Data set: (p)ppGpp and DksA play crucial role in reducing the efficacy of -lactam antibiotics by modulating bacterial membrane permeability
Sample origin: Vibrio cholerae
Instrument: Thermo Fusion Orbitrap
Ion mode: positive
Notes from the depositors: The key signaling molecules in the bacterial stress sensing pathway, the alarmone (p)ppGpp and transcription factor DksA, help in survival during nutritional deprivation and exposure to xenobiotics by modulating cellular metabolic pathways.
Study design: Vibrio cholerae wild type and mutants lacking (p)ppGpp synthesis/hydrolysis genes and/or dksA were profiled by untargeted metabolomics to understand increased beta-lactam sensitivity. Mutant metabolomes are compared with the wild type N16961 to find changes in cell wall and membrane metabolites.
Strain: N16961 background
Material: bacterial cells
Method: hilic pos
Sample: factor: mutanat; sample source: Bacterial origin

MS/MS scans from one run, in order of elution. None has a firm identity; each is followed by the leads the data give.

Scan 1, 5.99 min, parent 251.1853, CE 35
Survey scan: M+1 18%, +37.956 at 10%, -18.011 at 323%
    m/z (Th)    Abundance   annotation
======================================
      57.034           15     C3H5O+
      59.050          100     C3H7O+
      84.045            6
     111.915            4
     117.091            6   C6H13O2+
     169.833            5
ID: [M+H]+ of C12H26O5; a weak lead is Tetrapropylene glycol, CC(O)COC(C)COC(C)COC(C)CO or something close to it. Class: Organooxygen compounds. Estimated probability 0.51.
Structure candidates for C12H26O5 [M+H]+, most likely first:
Tetrapropylene glycol, CC(O)COC(C)COC(C)COC(C)CO (38%)
CC(O)COCC(C)OC(C)COCC(C)O (7%)
1-[2-[2-(2-hydroxypropoxy)propoxy]propoxy]propan-2-ol, CC(O)COCC(C)OCC(C)OCC(C)O (6%)
3-[3-[3-(3-hydroxypropoxy)propoxy]propoxy]propan-1-ol, OCCCOCCCOCCCOCCCO (4%)
not listed (45%)

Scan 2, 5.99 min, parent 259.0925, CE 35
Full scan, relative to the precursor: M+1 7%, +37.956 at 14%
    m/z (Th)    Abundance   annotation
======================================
      84.045          100    C4H6NO+
      89.080           24
      90.944           30
      97.029           41    C5H5O2+
      98.984           34
     130.050           31   C5H8NO3+
     153.161           28
     214.818           26
ID: Composition C10H15N2O6+; not identified further. Class: Carboxylic acids and derivatives. Estimated probability 0.99.
Structure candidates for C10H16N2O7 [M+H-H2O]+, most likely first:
.gamma.-Glutamyl-L-glutamic Acid, NC(CCC(=O)NC(CCC(=O)O)C(=O)O)C(=O)O (30%)
not listed (70%)

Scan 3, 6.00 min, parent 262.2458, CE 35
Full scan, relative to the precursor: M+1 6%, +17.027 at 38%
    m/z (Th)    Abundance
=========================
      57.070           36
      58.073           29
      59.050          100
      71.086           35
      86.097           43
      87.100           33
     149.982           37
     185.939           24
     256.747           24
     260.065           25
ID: Formula: undetermined. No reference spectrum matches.

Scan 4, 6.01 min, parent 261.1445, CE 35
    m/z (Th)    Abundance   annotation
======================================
      57.070           31      C4H9+
      59.050           92     C3H7O+
      69.070           14      C5H9+
      71.086           20     C5H11+
      84.045            5    C4H6NO+
      85.102           17     C6H13+
      86.097          100    C5H12N+
     103.076           33   C5H11O2+
     130.051            4   C5H8NO3+
     148.061           13  C5H10NO4+
ID: C11H21N2O5+; most likely C11H20N2O5 as [M+H]+. No structure assigned. Class: Carboxylic acids and derivatives. Estimated probability 0.89. The spectrum may be mixed.
Structure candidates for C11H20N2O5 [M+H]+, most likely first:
Isoleucylglutamate, CCC(C)C(N)C(=O)NC(CCC(=O)O)C(=O)O (15%)
Leu-Glu, CC(C)CC(N)C(=O)NC(CCC(=O)O)C(=O)O (14%)
not listed (71%)

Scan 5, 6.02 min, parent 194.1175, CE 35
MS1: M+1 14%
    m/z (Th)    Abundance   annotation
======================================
      58.066           36     C3H8N+
      59.049           13     C3H7O+
      60.053            6
      70.065            5     C4H8N+
     102.092            6   C5H12NO+
     107.050           60     C7H7O+
     108.058            5
     135.045          100    C8H7O2+
     162.865            4
     194.118           76  precursor
ID: C11H16NO2+; most likely C11H16NO2 as [M]+. No structure assigned. Estimated probability 0.85.
Structure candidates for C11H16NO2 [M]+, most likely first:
(4-carboxyphenyl)methyl-trimethylazanium, C[N+](C)(C)Cc1ccc(C(=O)O)cc1 (55%)
(3-carboxyphenyl)methyl-trimethylazanium, C[N+](C)(C)Cc1cccc(C(=O)O)c1 (6%)
not listed (39%)

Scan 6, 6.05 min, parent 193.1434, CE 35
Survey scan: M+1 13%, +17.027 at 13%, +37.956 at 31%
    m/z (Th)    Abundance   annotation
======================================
      57.034            4     C3H5O+
      59.050          100     C3H7O+
      60.045           33
     106.050            8
     134.081           14
ID: Composition C9H21O4+; not identified further. A better scan would help confirm this. Estimated probability 0.95.
Structure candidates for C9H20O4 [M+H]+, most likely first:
2-[2-(2-hydroxypropoxy)propoxy]propan-1-ol, CC(O)COC(C)COC(C)CO (25%)
CC(CO)OCCCOCCCO (in silico) (3%)
not listed (72%)

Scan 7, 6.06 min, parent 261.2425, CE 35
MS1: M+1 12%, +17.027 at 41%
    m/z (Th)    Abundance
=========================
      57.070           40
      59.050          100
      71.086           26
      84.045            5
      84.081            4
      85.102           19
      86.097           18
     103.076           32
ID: Formula: undetermined. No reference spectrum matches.

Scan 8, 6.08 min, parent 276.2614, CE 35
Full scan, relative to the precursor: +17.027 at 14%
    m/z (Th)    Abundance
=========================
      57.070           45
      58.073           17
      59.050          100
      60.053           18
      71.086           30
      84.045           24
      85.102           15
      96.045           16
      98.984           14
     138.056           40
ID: C16H35O3+; most likely C16H34O3 as [M+H]+. No structure assigned. What was isolated is the M+1 isotope of that ion. Estimated probability 0.90.

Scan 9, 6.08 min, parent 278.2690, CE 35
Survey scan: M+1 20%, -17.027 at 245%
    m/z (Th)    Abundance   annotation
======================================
      57.070           37      C4H9+
      59.050          100     C3H7O+
      71.086           28     C5H11+
      85.102           29     C6H13+
     103.076           60   C5H11O2+
     121.086           11   C5H13O3+
     149.024            5
     201.047            4
     219.058            6
ID: [M+NH4]+ of C15H32O3; a weak lead is 1-[2-(2-methoxyethoxy)ethoxy]decane, CCCCCCCCCCOCCOCCOC or something close to it. Estimated probability 0.52.
Structure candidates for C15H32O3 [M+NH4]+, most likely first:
1-[2-(2-methoxyethoxy)ethoxy]decane, CCCCCCCCCCOCCOCCOC (52%)
2-(1-decoxypropan-2-yloxy)ethanol, CCCCCCCCCCOCC(C)OCCO (4%)
not listed (44%)

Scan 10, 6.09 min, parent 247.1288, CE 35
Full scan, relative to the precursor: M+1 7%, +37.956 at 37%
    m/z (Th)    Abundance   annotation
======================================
      55.055            9      C4H7+
      72.081          100    C4H10N+
      84.045            7    C4H6NO+
     130.050            5   C5H8NO3+
     136.062           45
     148.061           20  C5H10NO4+
ID: Likely Val-Glu, CC(C)C(N)C(=O)NC(CCC(=O)O)C(=O)O or a close isomer (C10H18N2O5, [M+H]+). Class: Carboxylic acids and derivatives. Estimated probability 0.80.
Structure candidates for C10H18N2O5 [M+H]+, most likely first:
Val-Glu, CC(C)C(N)C(=O)NC(CCC(=O)O)C(=O)O (80%)
not listed (20%)

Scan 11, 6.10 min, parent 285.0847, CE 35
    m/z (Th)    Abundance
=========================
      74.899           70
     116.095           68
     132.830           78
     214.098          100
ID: Composition C10H18KN2O5+; not identified further. This ion alone may not settle the call.

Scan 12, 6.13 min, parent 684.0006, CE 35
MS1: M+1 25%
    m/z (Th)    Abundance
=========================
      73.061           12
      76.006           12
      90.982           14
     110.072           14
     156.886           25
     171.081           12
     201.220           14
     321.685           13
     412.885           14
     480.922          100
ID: Mass differences fit C8H13NO5 to 480.922. Formula: undetermined. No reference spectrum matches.

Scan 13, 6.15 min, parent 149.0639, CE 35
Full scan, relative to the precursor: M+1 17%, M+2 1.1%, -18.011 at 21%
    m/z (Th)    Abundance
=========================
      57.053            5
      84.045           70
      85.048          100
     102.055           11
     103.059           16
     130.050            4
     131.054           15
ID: Composition C5H10NO4+; not identified further. What was isolated is the M+1 isotope of that ion.

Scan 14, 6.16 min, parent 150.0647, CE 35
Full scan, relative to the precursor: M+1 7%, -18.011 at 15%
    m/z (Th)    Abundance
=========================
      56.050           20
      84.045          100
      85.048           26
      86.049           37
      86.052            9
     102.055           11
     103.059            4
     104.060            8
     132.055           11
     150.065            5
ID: Mass differences fit H2O to 132.055, CH2O2 + H2O to 86.049. Formula: undetermined. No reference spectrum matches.

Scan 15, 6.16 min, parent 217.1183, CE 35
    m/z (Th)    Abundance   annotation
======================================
      60.045           19    C2H6NO+
      70.066          100     C4H8N+
      84.045           41    C4H6NO+
      88.040            5   C3H6NO2+
     106.050           28   C3H8NO3+
     217.119            7  precursor
ID: [M+H]+ of C9H16N2O4; a weak lead is prolylthreonine, CC(O)C(NC(=O)C1CCCN1)C(=O)O or something close to it. Class: Carboxylic acids and derivatives. Estimated probability 0.67. The spectrum may be mixed.
Structure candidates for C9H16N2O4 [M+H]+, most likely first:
prolylthreonine, CC(O)C(NC(=O)C1CCCN1)C(=O)O (67%)
CC(CO)(NC(=O)C1CCCN1)C(=O)O (3%)
not listed (30%)

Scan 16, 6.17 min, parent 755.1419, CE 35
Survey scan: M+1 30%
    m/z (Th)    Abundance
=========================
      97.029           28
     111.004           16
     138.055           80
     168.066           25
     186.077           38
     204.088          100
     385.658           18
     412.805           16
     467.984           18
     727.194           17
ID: Formula: undetermined. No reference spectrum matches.

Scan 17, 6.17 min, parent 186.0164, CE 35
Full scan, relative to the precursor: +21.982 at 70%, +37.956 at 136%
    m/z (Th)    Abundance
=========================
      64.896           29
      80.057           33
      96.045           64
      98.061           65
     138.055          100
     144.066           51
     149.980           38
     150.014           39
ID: Composition C5H9KNO4+; not identified further. This ion alone may not settle the call. Some main peaks are unassigned, so the spectrum may be mixed.

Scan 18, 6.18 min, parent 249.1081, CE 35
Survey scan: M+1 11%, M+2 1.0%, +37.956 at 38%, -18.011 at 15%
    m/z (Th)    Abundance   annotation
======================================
      56.050           28     C3H6N+
      74.060          100    C3H8NO+
      84.045           54    C4H6NO+
     102.055           22   C4H8NO2+
     120.066           29  C4H10NO3+
     130.050           12   C5H8NO3+
     148.061           21  C5H10NO4+
     213.088           10 C9H13N2O4+
     231.099           11 C9H15N2O5+
     249.110           11  precursor
ID: [M+H]+ of C9H16N2O6; a weak lead is Thr-Glu, CC(O)C(N)C(=O)NC(CCC(=O)O)C(=O)O or something close to it. Class: Carboxylic acids and derivatives. Estimated probability 0.70.
Structure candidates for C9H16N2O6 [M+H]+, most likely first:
Thr-Glu, CC(O)C(N)C(=O)NC(CCC(=O)O)C(=O)O (70%)
not listed (30%)

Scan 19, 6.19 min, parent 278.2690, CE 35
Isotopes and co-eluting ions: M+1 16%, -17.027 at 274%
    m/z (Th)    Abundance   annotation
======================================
      57.070           31      C4H9+
      59.050          100     C3H7O+
      71.086           29     C5H11+
      84.045           18
      85.048           12
      85.102           25     C6H13+
      98.984           11
     103.076           68   C5H11O2+
     109.029           29
     121.087           11   C5H13O3+
ID: C15H36NO3+; most likely C15H32O3 as [M+NH4]+. No structure assigned. Class: Organooxygen compounds. Estimated probability 0.90.
Structure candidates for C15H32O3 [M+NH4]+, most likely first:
1-[2-(2-methoxyethoxy)ethoxy]decane, CCCCCCCCCCOCCOCCOC (51%)
2-(1-decoxypropan-2-yloxy)ethanol, CCCCCCCCCCOCC(C)OCCO (4%)
not listed (45%)

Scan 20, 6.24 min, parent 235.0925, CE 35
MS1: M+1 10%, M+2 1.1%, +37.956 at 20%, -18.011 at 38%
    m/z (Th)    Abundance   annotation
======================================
      56.050            8     C3H6N+
      60.045           45    C2H6NO+
      84.045          100    C4H6NO+
      88.040           11   C3H6NO2+
     101.060            9    C5H9O2+
     102.055            9   C4H8NO2+
     106.050           75   C3H8NO3+
     130.050            8   C5H8NO3+
     199.072            8 C8H11N2O4+
     217.083           20 C8H13N2O5+
ID: [M+H]+ of C8H14N2O6; a weak lead is H-glu-ser-oh, NC(CCC(=O)O)C(=O)NC(CO)C(=O)O or something close to it. Class: Carboxylic acids and derivatives. Estimated probability 0.70.
Structure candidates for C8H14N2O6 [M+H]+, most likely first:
H-glu-ser-oh, NC(CCC(=O)O)C(=O)NC(CO)C(=O)O (70%)
NC(CCC(=O)NC(CO)C(=O)O)C(=O)O (3%)
not listed (27%)

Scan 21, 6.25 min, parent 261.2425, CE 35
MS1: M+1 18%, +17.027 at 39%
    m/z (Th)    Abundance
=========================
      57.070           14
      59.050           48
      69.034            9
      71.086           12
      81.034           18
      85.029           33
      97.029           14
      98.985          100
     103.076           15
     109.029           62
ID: Composition C15H33O3+; not identified further.

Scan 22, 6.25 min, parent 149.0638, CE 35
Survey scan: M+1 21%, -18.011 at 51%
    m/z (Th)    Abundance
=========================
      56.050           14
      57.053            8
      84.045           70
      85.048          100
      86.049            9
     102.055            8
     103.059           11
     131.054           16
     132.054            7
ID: Composition C5H10NO4+; not identified further. What was isolated is the M+1 isotope of that ion.

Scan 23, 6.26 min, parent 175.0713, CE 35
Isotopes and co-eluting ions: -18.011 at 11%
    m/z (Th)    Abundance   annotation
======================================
      70.065           47     C4H8N+
      84.045           45    C4H6NO+
     100.076          100   C5H10NO+
     110.008           22
     129.867           22
ID: C6H11N2O4+; most likely C6H10N2O4 as [M+H]+. No structure assigned. Estimated probability 0.80.
Structure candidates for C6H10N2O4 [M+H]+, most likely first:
5-ethyl-5-nitro-1,3-oxazinan-2-one, CCC1([N+](=O)[O-])CNC(=O)OC1 (27%)
CC1CC2([N+](=O)[O-])CCON2O1 (4%)
not listed (69%)

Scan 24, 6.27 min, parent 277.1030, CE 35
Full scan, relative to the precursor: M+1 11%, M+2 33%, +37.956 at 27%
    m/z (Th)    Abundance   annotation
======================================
      57.070           13      C4H9+
      59.049           33     C3H7O+
      60.053            7
      71.086            9     C5H11+
      84.045          100    C4H6NO+
      98.985           20
     102.055           21 C4H8NO2+ (*CCC(N)C(=O)O)
     109.029           20    C6H5O2+
     130.050           38 C5H8NO3+ (*C(=O)CCC(N)C(=O)O)
     148.061           38 C5H10NO4+ (*NC(CCC(=O)O)C(=O)O)
ID: Likely .gamma.-Glutamyl-L-glutamic Acid, NC(CCC(=O)NC(CCC(=O)O)C(=O)O)C(=O)O (C10H16N2O7, [M+H]+). Class: Carboxylic acids and derivatives. Estimated probability 0.78.
Structure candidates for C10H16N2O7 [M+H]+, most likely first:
.gamma.-Glutamyl-L-glutamic Acid, NC(CCC(=O)NC(CCC(=O)O)C(=O)O)C(=O)O (78%)
Glu-glu, NC(CCC(=O)O)C(=O)NC(CCC(=O)O)C(=O)O (5%)
not listed (17%)

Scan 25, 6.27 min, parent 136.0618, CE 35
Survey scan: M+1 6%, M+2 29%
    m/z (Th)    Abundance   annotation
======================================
      63.033            5
      68.070            4
      92.025            7    C4H2N3+
      94.040            5    C4H4N3+
      99.857            4
     119.036           21    C5H3N4+
     127.976            3
     130.163            4
     136.062          100  precursor
ID: Composition C5H6N5+; not identified further. A better scan would help confirm this. Estimated probability 0.98.

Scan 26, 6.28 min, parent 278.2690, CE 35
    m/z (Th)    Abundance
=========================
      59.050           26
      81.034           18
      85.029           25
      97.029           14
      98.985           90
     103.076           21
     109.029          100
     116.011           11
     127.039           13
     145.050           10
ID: Best ion formula, uncertain: C15H36NO3+. The spectrum may be mixed.

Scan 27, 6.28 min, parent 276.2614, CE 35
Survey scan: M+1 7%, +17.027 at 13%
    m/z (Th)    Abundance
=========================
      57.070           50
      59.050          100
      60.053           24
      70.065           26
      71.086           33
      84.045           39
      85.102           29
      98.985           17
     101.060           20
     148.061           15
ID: Formula: undetermined. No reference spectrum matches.

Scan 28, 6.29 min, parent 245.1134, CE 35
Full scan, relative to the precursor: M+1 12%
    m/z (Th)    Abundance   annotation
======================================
      70.066          100     C4H8N+
     245.114           13  precursor
ID: Likely Prolylglutamic acid, O=C(O)CCC(NC(=O)C1CCCN1)C(=O)O or a close isomer (C10H16N2O5, [M+H]+). Class: Carboxylic acids and derivatives. Estimated probability 0.80.
Structure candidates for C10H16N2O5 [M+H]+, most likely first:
Prolylglutamic acid, O=C(O)CCC(NC(=O)C1CCCN1)C(=O)O (80%)
not listed (20%)

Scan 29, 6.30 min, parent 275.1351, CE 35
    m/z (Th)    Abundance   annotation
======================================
      57.070           43      C4H9+
      59.050          100     C3H7O+
      70.066           30     C4H8N+
      71.086           44     C5H11+
      85.102           30     C6H13+
     112.088            6   C5H10N3+
     116.071            6  C5H10NO2+
     117.092            5   C6H13O2+
     175.120           16 C6H15N4O2+
     275.136           36  precursor
ID: C10H19N4O5+; most likely C10H18N4O5 as [M+H]+. No structure assigned. Class: Carboxylic acids and derivatives. A better scan would help confirm this. Estimated probability 0.93. The spectrum may be mixed.

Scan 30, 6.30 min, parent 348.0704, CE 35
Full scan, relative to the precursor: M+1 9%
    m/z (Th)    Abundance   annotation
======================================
      97.029            6    C5H5O2+
     136.062          100    C5H6N5+
     348.072            5  precursor
ID: Likely adenosine 5'-monophosphate, Nc1ncnc2c1ncn2C1OC(COP(=O)(O)O)C(O)C1O or a close isomer (C10H14N5O7P, [M+H]+). Estimated probability 0.80.
Structure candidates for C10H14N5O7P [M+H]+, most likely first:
adenosine 5'-monophosphate, Nc1ncnc2c1ncn2C1OC(COP(=O)(O)O)C(O)C1O (45%)
2'-Adenylic acid, Nc1ncnc2c1ncn2C1OC(CO)C(O)C1OP(=O)(O)O (10%)
3'-AMP, Nc1ncnc2c1ncn2C1OC(CO)C(OP(=O)(O)O)C1O (4%)
Alpha-adenosine monophosphate, Nc1ncnc2ncn(C3OC(COP(=O)(O)O)C(O)C3O)c12 (3%)
not listed (38%)

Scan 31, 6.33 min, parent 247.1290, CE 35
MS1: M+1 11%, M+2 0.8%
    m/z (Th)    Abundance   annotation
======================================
      73.029            7    C3H5O2+
      84.081          100    C5H10N+
     101.024           11 C4H5O3+ (*C(=O)CCC(=O)O)
     129.103           23  C6H13N2O+
     130.087           18 C6H12NO2+ (*C(CCCCN)C(=O)O)
     136.062           14
     147.113           10 C6H15N2O2+ (*NC(CCCCN)C(=O)O)
     211.108           16 C10H15N2O3+
     247.130           22  precursor
ID: Likely 6-amino-2-(3-carboxypropanoylamino)hexanoic acid, NCCCCC(NC(=O)CCC(=O)O)C(=O)O (C10H18N2O5, [M+H]+). Class: Carboxylic acids and derivatives. Estimated probability 0.71.
Structure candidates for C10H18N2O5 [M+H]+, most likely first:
6-amino-2-(3-carboxypropanoylamino)hexanoic acid, NCCCCC(NC(=O)CCC(=O)O)C(=O)O (71%)
not listed (29%)

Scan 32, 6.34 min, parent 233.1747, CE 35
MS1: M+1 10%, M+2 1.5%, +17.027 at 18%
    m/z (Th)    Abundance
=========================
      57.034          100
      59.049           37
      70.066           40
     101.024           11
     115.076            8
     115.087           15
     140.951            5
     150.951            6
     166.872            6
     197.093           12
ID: Formula: undetermined. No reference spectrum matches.

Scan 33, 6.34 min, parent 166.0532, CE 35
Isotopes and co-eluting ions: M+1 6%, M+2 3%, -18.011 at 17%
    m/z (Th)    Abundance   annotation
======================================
      56.050           50     C3H6N+
      74.024          100   C2H4NO2+
      75.027           20
      83.937            5
     102.055           11 C4H8NO2+ (*CCC(N)C(=O)O)
     103.054            6
     120.081           38
     149.027            8   C5H9O3S+
     166.053            8  precursor
ID: Likely Methionine sulfoxide, C[S+]([O-])CCC(N)C(=O)O (C5H11NO3S, [M+H]+). Class: Carboxylic acids and derivatives. Estimated probability 0.87.
Structure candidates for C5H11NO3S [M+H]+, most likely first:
Methionine sulfoxide, C[S+]([O-])CCC(N)C(=O)O (87%)
not listed (13%)

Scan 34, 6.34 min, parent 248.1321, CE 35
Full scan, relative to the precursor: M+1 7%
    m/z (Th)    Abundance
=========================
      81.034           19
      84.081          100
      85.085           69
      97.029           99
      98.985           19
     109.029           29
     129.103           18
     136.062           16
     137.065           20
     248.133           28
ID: [M+H]+ of C10H18N2O5; best candidate, uncertain: 6-amino-2-(3-carboxypropanoylamino)hexanoic acid, NCCCCC(NC(=O)CCC(=O)O)C(=O)O. Class: Carboxylic acids and derivatives. What was isolated is the M+1 isotope of that ion. Estimated probability 0.65.
